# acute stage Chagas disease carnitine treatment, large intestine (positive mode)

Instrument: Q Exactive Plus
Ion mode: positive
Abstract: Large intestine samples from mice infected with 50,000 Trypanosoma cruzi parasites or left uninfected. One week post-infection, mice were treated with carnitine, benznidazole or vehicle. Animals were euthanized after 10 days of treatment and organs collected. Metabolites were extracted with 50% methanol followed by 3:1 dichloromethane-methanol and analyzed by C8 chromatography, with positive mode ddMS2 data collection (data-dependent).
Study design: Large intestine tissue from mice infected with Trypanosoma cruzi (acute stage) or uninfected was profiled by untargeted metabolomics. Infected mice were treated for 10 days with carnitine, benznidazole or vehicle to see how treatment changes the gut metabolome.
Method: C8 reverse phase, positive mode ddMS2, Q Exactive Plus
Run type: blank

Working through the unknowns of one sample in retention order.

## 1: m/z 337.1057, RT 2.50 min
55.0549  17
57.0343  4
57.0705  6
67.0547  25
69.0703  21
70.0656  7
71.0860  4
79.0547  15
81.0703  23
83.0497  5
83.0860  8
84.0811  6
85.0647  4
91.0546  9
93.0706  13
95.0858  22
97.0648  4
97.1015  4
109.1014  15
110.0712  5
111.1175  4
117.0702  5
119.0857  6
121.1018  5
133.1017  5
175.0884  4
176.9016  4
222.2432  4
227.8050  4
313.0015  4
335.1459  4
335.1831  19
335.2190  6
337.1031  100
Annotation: Small ions: 133.1017 C10H13+, 121.1018 C9H13+, 119.0857 C9H11+, 117.0702 C9H9+, 111.1175 C8H15+, 110.0712 C5H8N3+, 109.1014 C8H13+, 97.1015 C7H13+, 97.0648 C6H9O+, 95.0858 C7H11+, 93.0706 C7H9+, 91.0546 C7H7+, 85.0647 C5H9O+, 84.0811 C5H10N+, 83.0860 C6H11+, 83.0497 C5H7O+, 81.0703 C6H9+, 79.0547 C6H7+, 71.0860 C5H11+, 70.0656 C4H8N+, 69.0703 C5H9+, 67.0547 C5H7+, 57.0705 C4H9+, 55.0549 C4H7+. Possible markers: 110.0712 (histidine immonium), 91.0546 (benzyl or tropylium), 84.0811 (lysine or pipecolate immonium).

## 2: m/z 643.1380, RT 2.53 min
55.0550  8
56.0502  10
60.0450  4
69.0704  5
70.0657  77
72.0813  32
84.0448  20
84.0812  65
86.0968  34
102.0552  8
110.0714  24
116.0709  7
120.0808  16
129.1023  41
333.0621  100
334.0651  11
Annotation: Small ions: 129.1023 C6H13N2O+, 120.0808 C8H10N+, 116.0709 C5H10NO2+, 110.0714 C5H8N3+, 102.0552 C4H8NO2+, 86.0968 C5H12N+, 84.0812 C5H10N+, 84.0448 C4H6NO+, 72.0813 C4H10N+, 70.0657 C4H8N+, 69.0704 C5H9+. Possible markers: 120.0808 (phenylalanine immonium), 110.0714 (histidine immonium), 86.0968 (leucine or isoleucine immonium).

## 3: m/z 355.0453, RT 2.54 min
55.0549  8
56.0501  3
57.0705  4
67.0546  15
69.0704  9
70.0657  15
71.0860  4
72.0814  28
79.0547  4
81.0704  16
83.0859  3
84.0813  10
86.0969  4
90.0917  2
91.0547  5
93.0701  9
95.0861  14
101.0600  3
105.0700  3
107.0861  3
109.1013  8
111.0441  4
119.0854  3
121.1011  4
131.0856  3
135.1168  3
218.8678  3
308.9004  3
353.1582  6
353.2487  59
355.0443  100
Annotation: Small ions: 121.1011 C9H13+, 119.0854 C9H11+, 111.0441 C6H7O2+, 109.1013 C8H13+, 107.0861 C8H11+, 101.0600 C5H9O2+, 95.0861 C7H11+, 93.0701 C7H9+, 91.0547 C7H7+, 86.0969 C5H12N+, 84.0813 C5H10N+, 83.0859 C6H11+, 81.0704 C6H9+, 79.0547 C6H7+, 72.0814 C4H10N+, 71.0860 C5H11+, 70.0657 C4H8N+, 69.0704 C5H9+, 67.0546 C5H7+, 57.0705 C4H9+, 55.0549 C4H7+. Possible markers: 84.0813 (lysine or pipecolate immonium), 70.0657 (proline immonium).

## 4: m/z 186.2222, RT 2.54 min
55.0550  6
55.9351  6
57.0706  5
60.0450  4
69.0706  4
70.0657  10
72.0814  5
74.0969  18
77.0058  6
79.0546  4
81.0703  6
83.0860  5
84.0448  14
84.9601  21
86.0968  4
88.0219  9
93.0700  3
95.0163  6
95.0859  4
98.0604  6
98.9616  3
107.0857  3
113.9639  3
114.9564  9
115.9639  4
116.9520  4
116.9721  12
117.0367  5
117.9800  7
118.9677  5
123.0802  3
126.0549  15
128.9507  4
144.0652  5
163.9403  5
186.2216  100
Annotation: Ion formula probably C12H28N+. This scan alone may not settle the call.

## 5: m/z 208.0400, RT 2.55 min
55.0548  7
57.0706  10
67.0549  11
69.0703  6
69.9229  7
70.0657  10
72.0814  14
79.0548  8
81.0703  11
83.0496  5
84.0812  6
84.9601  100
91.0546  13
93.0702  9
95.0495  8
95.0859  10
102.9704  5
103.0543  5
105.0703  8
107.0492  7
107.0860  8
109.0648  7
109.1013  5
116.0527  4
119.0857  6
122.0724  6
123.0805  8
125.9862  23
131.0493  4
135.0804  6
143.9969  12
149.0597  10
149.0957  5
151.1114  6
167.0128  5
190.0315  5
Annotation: Small ions: 72.0814 C4H10N+, 70.0657 C4H8N+, 57.0706 C4H9+, 55.0548 C4H7+.

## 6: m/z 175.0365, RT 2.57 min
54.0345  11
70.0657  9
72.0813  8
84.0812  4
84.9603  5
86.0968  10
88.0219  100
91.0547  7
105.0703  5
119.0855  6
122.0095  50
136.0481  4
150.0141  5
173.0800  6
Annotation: Ion formula probably C6H11N2S2+. The call may need more than this one scan.
Annotated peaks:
122.0095: C3H8NS2+
88.0219: C3H6NS+
84.0812: C5H10N+
72.0813: C4H10N+
70.0657: C4H8N+
54.0345: C3H4N+

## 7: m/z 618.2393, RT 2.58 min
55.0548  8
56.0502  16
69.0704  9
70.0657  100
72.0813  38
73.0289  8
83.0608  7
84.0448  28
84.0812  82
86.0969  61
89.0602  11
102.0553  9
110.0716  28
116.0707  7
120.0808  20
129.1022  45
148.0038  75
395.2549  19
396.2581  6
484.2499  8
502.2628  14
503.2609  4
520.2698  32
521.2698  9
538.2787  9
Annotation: Ion C26H45NNaO10S2+, likely [M+Na]+ of C26H45NO10S2; structure open. Class: Steroids and steroid derivatives. This scan alone may not settle the call.
Annotated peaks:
120.0808: C8H10N+
116.0707: C5H10NO2+
102.0553: C4H8NO2+
89.0602: C4H9O2+
86.0969: C5H12N+
84.0812: C5H10N+
84.0448: C4H6NO+
73.0289: C3H5O2+
72.0813: C4H10N+
70.0657: C4H8N+
69.0704: C5H9+
56.0502: C3H6N+
55.0548: C4H7+

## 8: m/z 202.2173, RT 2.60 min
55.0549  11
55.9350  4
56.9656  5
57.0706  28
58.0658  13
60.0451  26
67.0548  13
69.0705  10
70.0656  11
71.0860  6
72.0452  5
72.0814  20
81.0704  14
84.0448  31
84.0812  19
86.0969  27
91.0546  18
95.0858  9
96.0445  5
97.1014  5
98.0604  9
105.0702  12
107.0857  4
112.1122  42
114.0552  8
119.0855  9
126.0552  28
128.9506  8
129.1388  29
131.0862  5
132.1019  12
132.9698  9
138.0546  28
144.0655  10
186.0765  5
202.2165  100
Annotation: Small ions: 129.1388 C7H17N2+, 86.0969 C5H12N+, 72.0814 C4H10N+, 71.0860 C5H11+, 58.0658 C3H8N+, 57.0706 C4H9+. Possible markers: 86.0969 (leucine or isoleucine immonium).

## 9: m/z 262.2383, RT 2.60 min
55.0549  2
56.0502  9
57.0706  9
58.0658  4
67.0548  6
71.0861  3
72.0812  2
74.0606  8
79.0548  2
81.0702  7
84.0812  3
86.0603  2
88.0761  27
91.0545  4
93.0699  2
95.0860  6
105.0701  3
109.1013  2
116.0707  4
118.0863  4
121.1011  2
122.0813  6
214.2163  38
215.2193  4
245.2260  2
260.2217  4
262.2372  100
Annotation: Small ions: 122.0813 C4H12NO3+, 118.0863 C5H12NO2+, 88.0761 C4H10NO+, 74.0606 C3H8NO+, 72.0812 C4H10N+, 71.0861 C5H11+, 58.0658 C3H8N+, 55.0549 C4H7+.

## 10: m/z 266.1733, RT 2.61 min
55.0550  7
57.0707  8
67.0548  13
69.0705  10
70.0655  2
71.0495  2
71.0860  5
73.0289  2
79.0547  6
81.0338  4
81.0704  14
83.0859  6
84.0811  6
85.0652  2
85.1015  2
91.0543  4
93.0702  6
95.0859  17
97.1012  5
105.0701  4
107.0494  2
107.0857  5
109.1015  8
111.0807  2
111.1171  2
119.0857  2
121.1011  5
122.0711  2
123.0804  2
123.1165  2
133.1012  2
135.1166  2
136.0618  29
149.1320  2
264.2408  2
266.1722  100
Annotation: Composition C13H25NNaO3+; not identified further. Another ion of the same compound would help confirm this.
Annotated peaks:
266.1722: precursor
149.1320: C11H17+
135.1166: C10H15+
133.1012: C10H13+
123.1165: C9H15+
123.0804: C8H11O+
121.1011: C9H13+
119.0857: C9H11+
111.1171: C8H15+
111.0807: C7H11O+
109.1015: C8H13+
107.0857: C8H11+
107.0494: C7H7O+
105.0701: C8H9+
97.1012: C7H13+
95.0859: C7H11+
93.0702: C7H9+
91.0543: C7H7+
85.1015: C6H13+
85.0652: C5H9O+
84.0811: C5H10N+
83.0859: C6H11+
81.0704: C6H9+
81.0338: C5H5O+
79.0547: C6H7+
73.0289: C3H5O2+
71.0860: C5H11+
71.0495: C4H7O+
70.0655: C4H8N+
69.0705: C5H9+
67.0548: C5H7+
57.0707: C4H9+
55.0550: C4H7+

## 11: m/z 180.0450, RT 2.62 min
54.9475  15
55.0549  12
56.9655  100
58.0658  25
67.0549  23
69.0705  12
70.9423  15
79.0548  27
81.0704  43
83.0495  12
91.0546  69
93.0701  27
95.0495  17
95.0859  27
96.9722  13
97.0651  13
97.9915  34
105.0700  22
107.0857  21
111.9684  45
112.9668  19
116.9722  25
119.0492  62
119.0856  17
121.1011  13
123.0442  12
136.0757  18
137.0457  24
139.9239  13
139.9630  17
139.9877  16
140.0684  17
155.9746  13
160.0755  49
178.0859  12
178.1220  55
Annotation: Likely inorganic or metal-containing ion. This scan alone may not settle the call.

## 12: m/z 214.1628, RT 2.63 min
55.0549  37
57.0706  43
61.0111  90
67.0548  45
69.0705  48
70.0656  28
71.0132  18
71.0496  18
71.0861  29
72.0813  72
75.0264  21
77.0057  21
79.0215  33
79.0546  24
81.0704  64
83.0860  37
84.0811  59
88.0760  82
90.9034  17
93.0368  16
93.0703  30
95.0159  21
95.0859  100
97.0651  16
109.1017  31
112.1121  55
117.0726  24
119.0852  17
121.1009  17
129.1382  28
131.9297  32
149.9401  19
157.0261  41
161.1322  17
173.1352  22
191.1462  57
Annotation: Ion formula probably C12H24NS+.
Annotated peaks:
121.1009: C9H13+
117.0726: C6H13S+
112.1121: C7H14N+
109.1017: C8H13+
95.0859: C7H11+
93.0703: C7H9+
84.0811: C5H10N+
83.0860: C6H11+
81.0704: C6H9+
79.0546: C6H7+
75.0264: C3H7S+
72.0813: C4H10N+
71.0861: C5H11+
70.0656: C4H8N+
69.0705: C5H9+
67.0548: C5H7+
61.0111: C2H5S+
57.0706: C4H9+
55.0549: C4H7+

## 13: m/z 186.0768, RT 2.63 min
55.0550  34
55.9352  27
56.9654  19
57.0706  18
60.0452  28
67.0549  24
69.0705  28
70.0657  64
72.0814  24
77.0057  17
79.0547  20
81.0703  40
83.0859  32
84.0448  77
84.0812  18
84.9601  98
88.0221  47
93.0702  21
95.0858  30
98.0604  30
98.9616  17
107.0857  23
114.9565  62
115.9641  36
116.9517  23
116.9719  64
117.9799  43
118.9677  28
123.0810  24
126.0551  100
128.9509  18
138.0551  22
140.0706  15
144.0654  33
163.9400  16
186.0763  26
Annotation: Ion C8H12NO4+, likely [M+H]+ of C8H11NO4; structure open.
Annotated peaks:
186.0763: precursor
144.0654: C6H10NO3+
140.0706: C7H10NO2+
138.0551: C7H8NO2+
126.0551: C6H8NO2+
98.0604: C5H8NO+
95.0858: C7H11+
93.0702: C7H9+
84.0812: C5H10N+
84.0448: C4H6NO+
83.0859: C6H11+
81.0703: C6H9+
79.0547: C6H7+
72.0814: C4H10N+
70.0657: C4H8N+
69.0705: C5H9+
67.0549: C5H7+
60.0452: C2H6NO+
57.0706: C4H9+
55.0550: C4H7+

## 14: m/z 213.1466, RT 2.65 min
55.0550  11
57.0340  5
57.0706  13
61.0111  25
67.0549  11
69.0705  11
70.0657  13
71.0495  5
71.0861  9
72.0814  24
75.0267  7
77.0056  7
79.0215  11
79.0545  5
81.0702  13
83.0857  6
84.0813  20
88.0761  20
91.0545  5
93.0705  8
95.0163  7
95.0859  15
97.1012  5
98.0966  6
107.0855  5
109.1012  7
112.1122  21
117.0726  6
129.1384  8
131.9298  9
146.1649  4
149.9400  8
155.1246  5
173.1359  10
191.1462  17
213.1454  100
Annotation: Small ions: 109.1012 C8H13+, 107.0855 C8H11+, 97.1012 C7H13+, 71.0861 C5H11+.

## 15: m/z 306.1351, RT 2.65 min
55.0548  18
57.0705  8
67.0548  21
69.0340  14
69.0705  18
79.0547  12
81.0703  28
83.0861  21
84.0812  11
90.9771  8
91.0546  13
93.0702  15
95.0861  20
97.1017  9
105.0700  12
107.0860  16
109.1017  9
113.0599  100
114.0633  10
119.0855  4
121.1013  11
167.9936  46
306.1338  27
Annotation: Ion formula probably C16H20NO5+. Another ion of the same compound would help confirm this.
Annotated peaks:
306.1338: precursor
121.1013: C9H13+
119.0855: C9H11+
113.0599: C6H9O2+
109.1017: C8H13+
107.0860: C8H11+
105.0700: C8H9+
97.1017: C7H13+
95.0861: C7H11+
93.0702: C7H9+
91.0546: C7H7+
83.0861: C6H11+
81.0703: C6H9+
79.0547: C6H7+
69.0705: C5H9+
69.0340: C4H5O+
67.0548: C5H7+
57.0705: C4H9+
55.0548: C4H7+
